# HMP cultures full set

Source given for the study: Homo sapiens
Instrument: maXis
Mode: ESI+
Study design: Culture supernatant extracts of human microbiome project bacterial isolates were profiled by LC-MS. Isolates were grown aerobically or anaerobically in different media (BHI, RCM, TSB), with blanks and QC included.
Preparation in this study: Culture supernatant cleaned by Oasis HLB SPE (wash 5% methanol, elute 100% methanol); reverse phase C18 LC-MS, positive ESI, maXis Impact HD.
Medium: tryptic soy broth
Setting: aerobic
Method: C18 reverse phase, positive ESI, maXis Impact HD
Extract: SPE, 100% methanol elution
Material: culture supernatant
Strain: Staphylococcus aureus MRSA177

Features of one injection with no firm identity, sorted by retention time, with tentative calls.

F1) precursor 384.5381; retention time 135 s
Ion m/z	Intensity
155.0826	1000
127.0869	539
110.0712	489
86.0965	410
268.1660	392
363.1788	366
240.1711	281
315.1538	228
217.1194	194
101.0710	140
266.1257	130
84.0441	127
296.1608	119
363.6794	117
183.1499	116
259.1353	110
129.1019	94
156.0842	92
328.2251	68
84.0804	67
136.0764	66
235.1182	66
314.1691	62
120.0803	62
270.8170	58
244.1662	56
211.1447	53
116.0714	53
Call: Small ions: 136.0764 C8H10NO+, 127.0869 C6H11N2O+, 116.0714 C5H10NO2+, 101.0710 C4H9N2O+, 86.0965 C5H12N+, 84.0804 C5H10N+, 84.0441 C4H6NO+.

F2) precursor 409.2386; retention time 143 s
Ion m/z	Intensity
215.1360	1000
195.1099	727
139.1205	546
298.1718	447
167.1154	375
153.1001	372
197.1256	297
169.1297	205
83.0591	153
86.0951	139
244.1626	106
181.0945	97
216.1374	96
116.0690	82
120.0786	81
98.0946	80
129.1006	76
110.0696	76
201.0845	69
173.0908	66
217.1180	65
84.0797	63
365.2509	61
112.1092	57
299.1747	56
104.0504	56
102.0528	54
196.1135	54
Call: Small ions: 104.0504 C7H6N+, 86.0951 C5H12N+, 84.0797 C5H10N+.

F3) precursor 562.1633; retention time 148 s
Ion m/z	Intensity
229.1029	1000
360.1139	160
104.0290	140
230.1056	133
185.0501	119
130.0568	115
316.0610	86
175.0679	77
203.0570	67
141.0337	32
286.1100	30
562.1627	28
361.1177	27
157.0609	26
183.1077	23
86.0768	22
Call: Ranked ion formulas (unconfirmed): C27H27F3N3O5S+ 0.40.

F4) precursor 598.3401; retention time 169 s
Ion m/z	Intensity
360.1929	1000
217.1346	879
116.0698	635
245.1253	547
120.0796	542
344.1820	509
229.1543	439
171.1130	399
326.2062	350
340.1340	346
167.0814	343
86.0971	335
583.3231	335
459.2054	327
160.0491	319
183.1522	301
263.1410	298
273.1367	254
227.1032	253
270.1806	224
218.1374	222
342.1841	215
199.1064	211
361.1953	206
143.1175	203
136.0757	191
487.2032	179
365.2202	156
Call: Small ions: 116.0698 C5H10NO2+, 86.0971 C5H12N+.

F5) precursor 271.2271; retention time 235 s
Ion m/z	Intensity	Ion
95.0858	1000	C7H11+
109.1004	693	C8H13+
81.0685	496	C6H9+
207.2122	423
123.1174	372	C9H15+
97.1020	325	C7H13+
225.2244	277
83.0828	270
151.1486	197	C11H19+
199.1012	168
181.1951	157	C13H25+
137.1322	131	C10H17+
165.1663	117
231.1445	117
111.1160	109	C8H15+
193.1145	109
87.0970	106
93.0659	102
138.0897	102
164.9883	99
119.0853	95	C9H11+
217.1946	95	C16H25+
106.0300	91
172.0326	91
248.1293	91
121.1051	88
185.0039	88
226.2256	88
Call: Ion C16H31O3+, likely [M+H]+ of C16H30O3; structure open. Confidence 0.81.
